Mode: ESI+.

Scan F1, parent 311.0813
92.050 17 C6H6N+ from *c1ccc(N)cc1
108.044 36 C6H6NO+
154.061 11 C6H8N3O2+ from *Nc1cc(OC)nc(OC)n1
155.068 8
156.012 39 C6H6NO2S+ from *S(=O)(=O)c1ccc(N)cc1
156.077 100 C6H10N3O2+ from *Nc1cc(OC)nc(OC)n1
173.058 8
218.023 8 C6H8N3O4S+ from *S(=O)(=O)Nc1cc(OC)nc(OC)n1
245.103 12 C12H13N4O2+
311.081 19 C12H15N4O4S+ (precursor)
What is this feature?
Likely Sulfadimethoxine, COc1cc(NS(=O)(=O)c2ccc(N)cc2)nc(OC)n1 (C12H14N4O4S, [M+H]+). Retention 4.4 min.
Chance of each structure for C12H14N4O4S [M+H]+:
  0.79 Sulfadimethoxine, COc1cc(NS(=O)(=O)c2ccc(N)cc2)nc(OC)n1
  0.09 sulphamoprine, COc1cc(OC)nc(NS(=O)(=O)c2ccc(N)cc2)n1
  0.05 Sulfadoxine, COc1ncnc(NS(=O)(=O)c2ccc(N)cc2)c1OC
  0.07 other

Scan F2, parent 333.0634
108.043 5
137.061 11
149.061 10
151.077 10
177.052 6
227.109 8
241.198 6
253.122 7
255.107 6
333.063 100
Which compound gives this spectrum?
Composition C12H14N4NaO4S+; not identified further. Another ion of the same compound would help confirm this. Retention 4.4 min.

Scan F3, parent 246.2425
88.076 10
102.091 4
106.086 6
202.217 4 C12H28NO+
228.234 20
229.234 3
246.243 100 C14H32NO2+ (precursor)
Which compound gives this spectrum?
Composition C14H32NO2+; not identified further. Retention 5.0 min.

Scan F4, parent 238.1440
108.078 4
109.065 13 C7H9O+
119.085 9 C9H11+
136.112 34 C9H14N+
137.097 7 C9H13O+
148.076 21 C9H10NO+
150.129 9
178.123 100 C11H16NO+
179.127 11
238.145 10 C13H20NO3+ (precursor)
What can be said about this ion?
C13H20NO3+; most likely C13H19NO3 as [M+H]+. No structure assigned. Retention 5.4 min.

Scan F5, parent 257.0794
105.069 15 C8H9+
133.064 100 C9H9O+
134.071 10
167.023 3
What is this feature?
Tentatively 1'-Acetoxychavicol acetate, C=CC(OC(C)=O)c1ccc(OC(C)=O)cc1 (C13H14O4, [M+Na]+). Retention 5.7 min.
Chance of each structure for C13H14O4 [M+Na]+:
  0.62 1'-Acetoxychavicol acetate, C=CC(OC(C)=O)c1ccc(OC(C)=O)cc1
  0.05 4-hydroxy cinnamyl alcohol diacetate, CC(=O)OCC=Cc1ccc(OC(C)=O)cc1
  0.33 other

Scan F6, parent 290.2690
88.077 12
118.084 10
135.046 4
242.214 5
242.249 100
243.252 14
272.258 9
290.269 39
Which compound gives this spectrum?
Composition C16H36NO3+; not identified further. A better scan would help confirm this. Retention 5.8 min.

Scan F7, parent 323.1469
98.984 4
127.073 6 C5H12NaO2+
139.074 4
209.151 100 C11H22NaO2+
210.153 12
251.126 20 C14H19O4+
321.272 7
323.148 77 C15H24NaO6+ (precursor)
Identity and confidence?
C15H24NaO6+; most likely C15H24O6 as [M+Na]+. No structure assigned. A better scan would help confirm this. Retention 6.0 min.
Chance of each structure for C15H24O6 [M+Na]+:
  0.10 2-[2-(2-prop-2-enoyloxypropoxy)propoxy]propyl prop-2-enoate, C=CC(=O)OCC(C)OCC(C)OCC(C)OC(=O)C=C
  0.03 C=CC(=O)OC(C)COCC(C)OCC(C)OC(=O)C=C
  0.87 other

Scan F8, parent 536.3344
86.097 3
104.107 22 C5H14NO+
125.000 4 C2H6O4P+
184.074 100 C5H15NO4P+
185.077 6
258.111 4
518.323 6 C26H49NO7P+
520.340 14
521.344 3
536.335 20 C26H51NO8P+ (precursor)
Which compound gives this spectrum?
Tentatively the lipid LPC 18:2;O (C26H50NO8P, [M+H]+). Retention 6.0 min.

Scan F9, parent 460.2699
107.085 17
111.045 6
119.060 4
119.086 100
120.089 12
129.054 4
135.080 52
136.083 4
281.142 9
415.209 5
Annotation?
By mass alone: 135.080 C9H11O+, 119.086 C9H11+, 107.085 C8H11+. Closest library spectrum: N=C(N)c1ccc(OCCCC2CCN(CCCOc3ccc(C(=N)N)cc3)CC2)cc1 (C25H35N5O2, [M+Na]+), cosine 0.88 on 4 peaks; too weak to name it. Retention 6.3 min.

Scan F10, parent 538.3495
86.096 3
104.107 23 C5H14NO+
124.999 5 C2H6O4P+
184.074 100 C5H15NO4P+
185.075 6
186.079 2
258.110 6 C8H21NO6P+
520.343 9
538.350 37 C26H53NO8P+ (precursor)
Annotation?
Likely the lipid LPC 18:1;O (C26H52NO8P, [M+H]+). Retention 6.4 min.

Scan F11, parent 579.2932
95.085 7 C7H11+
98.984 16 H4O4P+
109.100 6 C8H13+
155.011 100 C3H8O5P+
245.227 12 C18H29+
263.237 25 C18H31O+
264.241 6
317.063 8 C9H18O10P+
337.275 29
338.278 9
What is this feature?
Ion formula probably C27H48O11P+. Likely class: Glycerophospholipids. Retention 6.6 min.

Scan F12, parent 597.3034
95.085 4
98.984 6 H4O4P+
155.010 14 C3H8O5P+
173.020 6 C3H10O6P+
261.038 5 C6H14O9P+
263.237 6 C18H31O+
335.075 4
337.274 100 C21H37O3+
338.277 26
339.281 3
Annotation?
Tentatively the lipid LPI 18:2 (C27H49O12P, [M+H]+). Retention 6.6 min.

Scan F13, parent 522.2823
88.040 7 C3H6NO2+
98.985 8
155.011 10 C3H8O5P+
173.021 14 C3H10O6P+
184.073 100 C5H15NO4P+
185.075 7
263.239 9
337.274 98 C21H37O3+
338.278 22
350.267 12
Identity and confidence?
Tentatively the lipid LPS 18:2 (C24H44NO9P, [M+H]+). Retention 6.7 min.

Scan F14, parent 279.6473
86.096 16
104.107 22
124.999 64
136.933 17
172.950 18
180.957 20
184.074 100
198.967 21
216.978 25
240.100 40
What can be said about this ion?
No annotation. Retention 6.7 min.

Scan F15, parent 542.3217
86.096 5 C5H12N+
146.982 100 C2H5NaO4P+
164.993 5 C2H7NaO5P+
240.099 10
337.274 66 C21H37O3+
338.277 21
359.256 6
483.248 66 C23H41NaO7P+
484.251 21
542.321 28
What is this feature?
C26H50NNaO7P+; most likely C26H50NO7P as [M+Na]+. No structure assigned. Retention 6.7 min.

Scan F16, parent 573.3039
98.984 3
155.010 12 C3H8O5P+
173.022 3
239.237 3
261.037 3
313.274 100 C19H37O3+
314.278 21
315.281 2
335.075 3
What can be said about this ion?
Likely the lipid LPI 16:0 (C25H49O12P, [M+H]+). Retention 6.7 min.

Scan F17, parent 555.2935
98.984 13 H4O4P+
123.119 2
155.011 100 C3H8O5P+
156.013 4
239.237 11 C16H31O+
313.274 31 C19H37O3+
314.278 7
317.065 3
393.243 3
401.289 3
What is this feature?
Likely the lipid LPI 16:0 (C25H49O12P, [M+H-H2O]+). Retention 6.7 min.

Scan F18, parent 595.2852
176.991 10
265.009 20 C6H11NaO8P+
283.019 62 C6H13NaO9P+
313.274 70 C19H37O3+
314.277 14
339.290 24 C21H39O3+
357.056 7
415.222 36 C19H37NaO6P+
433.230 16 C19H39NaO7P+
595.284 100 C25H49NaO12P+ (precursor)
What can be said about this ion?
Likely the lipid LPI 16:0 (C25H49O12P, [M+Na]+). Retention 6.8 min.

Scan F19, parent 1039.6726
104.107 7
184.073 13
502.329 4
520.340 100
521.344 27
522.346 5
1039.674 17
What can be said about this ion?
Ion formula probably C52H101N2O14P2+. Much of the strong signal is not assigned to this ion. Retention 6.8 min.

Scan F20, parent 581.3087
98.984 15 H4O4P+
121.100 5
135.118 6 C10H15+
155.010 100 C3H8O5P+
247.243 9
265.253 20 C18H33O+
266.257 5
317.063 7 C9H18O10P+
339.289 34 C21H39O3+
340.294 10
What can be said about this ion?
Tentatively the lipid LPI 18:1 (C27H51O12P, [M+H-H2O]+). Retention 6.9 min.

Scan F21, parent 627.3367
185.041 7 C6H10NaO5+
203.052 27 C6H12NaO6+
447.272 34 C24H40NaO6+
448.274 9
465.282 62 C24H42NaO7+
466.289 13
542.012 8
624.034 87
625.038 13
627.335 100 C30H52NaO12+ (precursor)
Identity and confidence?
C30H52NaO12+; most likely C30H52O12 as [M+Na]+. No structure assigned. Retention 7.0 min.
Chance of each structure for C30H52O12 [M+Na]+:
  0.18 CCCCCC=CCC=CCCCCCCCC(=O)OCC1(OC2OC(CO)C(O)C(O)C2O)OC(CO)C(O)C1O
  0.09 CCCCCC=CCC=CCCCCCCCC(=O)OC1C(O)C(CO)OC1(CO)OC1OC(CO)C(O)C(O)C1O
  0.09 CCCCCC=CCC=CCCCCCCCC(=O)OCC1OC(OC2(CO)OC(CO)C(O)C2O)C(O)C(O)C1O
  0.04 CCCCCC=CCC=CCCCCCCCC(=O)C1(O)C(O)C(CO)OC(OC2(CO)OC(CO)C(O)C2O)C1O
  0.60 other

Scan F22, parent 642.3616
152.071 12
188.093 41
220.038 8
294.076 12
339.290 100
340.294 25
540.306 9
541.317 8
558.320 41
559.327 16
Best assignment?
By mass alone: 152.071 C8H10NO2+. Retention 7.0 min.

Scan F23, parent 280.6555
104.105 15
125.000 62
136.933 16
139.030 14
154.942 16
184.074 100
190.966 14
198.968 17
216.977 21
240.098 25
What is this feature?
Likely inorganic or metal-containing ion. A better scan would help confirm this. Retention 7.1 min.

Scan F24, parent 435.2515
95.085 16 C7H11+
98.984 41 H4O4P+
109.101 13 C8H13+
147.116 10 C11H15+
155.011 64 C3H8O5P+
173.022 16
245.227 11 C18H29+
263.238 27
337.274 100 C21H37O3+
338.278 22
What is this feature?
Tentatively the lipid LPA 18:2 (C21H39O7P, [M+H]+). Retention 7.1 min.

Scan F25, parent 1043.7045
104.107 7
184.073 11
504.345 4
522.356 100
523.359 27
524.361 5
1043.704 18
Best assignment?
Composition C52H105N2O14P2+; not identified further. Much of the strong signal is not assigned to this ion. Retention 7.2 min.

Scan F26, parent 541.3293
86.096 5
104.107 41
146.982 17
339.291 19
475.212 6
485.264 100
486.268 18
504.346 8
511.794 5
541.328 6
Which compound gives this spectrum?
By mass alone: 104.107 C5H14NO+, 86.096 C5H12N+. Possible markers: 104.107 (choline). Retention 7.2 min.

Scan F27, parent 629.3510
185.042 13 C6H10NaO5+
203.052 14 C6H12NaO6+
323.164 3
332.166 4
464.292 5
464.795 3
467.298 83 C24H44NaO7+
468.301 26
469.303 5
629.352 100 C30H54NaO12+ (precursor)
Best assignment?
Tentatively CCCCCCCCC=CCCCCCCCC(=O)OCC1OC(OC2(CO)OC(CO)C(O)C2O)C(O)C(O)C1O or a related isomer (C30H54O12, [M+Na]+). Retention 7.3 min.
Chance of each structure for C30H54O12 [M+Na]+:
  0.12 CCCCCCCCC=CCCCCCCCC(=O)OCC1OC(CO)(OC2OC(CO)C(O)C(O)C2O)C(O)C1O
  0.06 CCCCCCCCC=CCCCCCCCC(=O)OCC1OC(OC2OC(CO)C(O)C(O)C2O)C(O)C(O)C1O
  0.06 CCCCCCCCC=CCCCCCCCC(=O)OC1C(O)C(CO)OC1(CO)OC1OC(CO)C(O)C(O)C1O
  0.06 CCCCCCCCC=CCCCCCCCC(=O)OCC1OC(OC2(CO)OC(CO)C(O)C2O)C(O)C(O)C1O
  0.04 CCCCCCCCC=CCCCCCCCC(=O)OCC1(OC2OC(CO)C(O)C(O)C2O)OC(CO)C(O)C1O
  0.66 other

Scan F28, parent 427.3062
95.085 20 C7H11+
97.028 36 C5H5O2+
97.101 13 C7H13+
109.102 19 C8H13+
121.101 25 C9H13+
135.117 37 C10H15+
149.132 17 C11H17+
247.242 20 C18H31+
265.253 100 C18H33O+
266.256 20
Best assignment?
Ion formula probably C24H43O6+. Retention 7.4 min.

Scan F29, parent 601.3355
98.985 3
155.010 14 C3H8O5P+
173.021 3
261.038 4
267.267 2
335.074 3
341.306 100 C21H41O3+
342.309 23
343.313 2
Annotation?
Likely the lipid LPI 18:0 (C27H53O12P, [M+H]+). Retention 7.4 min.

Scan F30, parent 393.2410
95.085 12 C7H11+
98.984 48 H4O4P+
155.010 100 C3H8O5P+
156.014 5
173.020 5
Annotation?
Composition C19H38O6P+; not identified further. Retention 7.4 min.

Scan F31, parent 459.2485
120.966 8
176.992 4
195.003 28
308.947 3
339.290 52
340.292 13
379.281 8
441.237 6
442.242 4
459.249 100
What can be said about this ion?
Composition C21H41NaO7P+; not identified further. Retention 7.6 min.

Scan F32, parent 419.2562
95.086 12 C7H11+
97.101 7 C7H13+
98.983 50 H4O4P+
109.099 9
121.102 16
135.119 15
155.010 100 C3H8O5P+
156.015 7
247.244 12
265.255 8
What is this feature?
Ion formula probably C21H40O6P+. A better scan would help confirm this. Retention 7.6 min.
Chance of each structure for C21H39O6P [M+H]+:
  0.18 CPA(18:1(9Z)/0:0), CCCCCCCCC=CCCCCCCCC(=O)OCC1COP(=O)(O)O1
  0.10 CPA(18:1(11Z)/0:0), CCCCCCC=CCCCCCCCCCC(=O)OCC1COP(=O)(O)O1
  0.72 other

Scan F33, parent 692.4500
89.057 3
125.002 2
133.086 11
177.113 3
184.073 100 C5H15NO4P+
185.079 7
504.295 3
513.362 3
637.352 3
692.450 9 C35H67NO10P+ (precursor)
What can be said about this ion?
Ion formula probably C35H67NO10P+. Another ion of the same compound would help confirm this. Retention 7.7 min.

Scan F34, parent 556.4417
89.059 49 C4H9O2+
133.086 100 C6H13O3+
134.090 6
177.113 32
221.139 6 C10H21O5+
239.149 4 C10H23O6+
283.173 6
327.199 11
371.228 56 C16H35O9+
372.229 5
Identity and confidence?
Likely Octaethylene glycol monododecyl ether, CCCCCCCCCCCCOCCOCCOCCOCCOCCOCCOCCOCCO or a close isomer (C28H58O9, [M+NH4]+). Retention 7.7 min.
Chance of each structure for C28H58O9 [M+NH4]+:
  0.74 Octaethylene glycol monododecyl ether, CCCCCCCCCCCCOCCOCCOCCOCCOCCOCCOCCOCCO
  0.26 other

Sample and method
Source given for the study: food metagenome
Instrument: maXis
Extract: ethanol-water (19:1)
Material: Licorice
Food category: food_source_plant
Method: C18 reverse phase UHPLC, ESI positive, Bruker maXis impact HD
Setting: solid material, frozen
Data set: GFOP - Food - Beverage - Data set 1
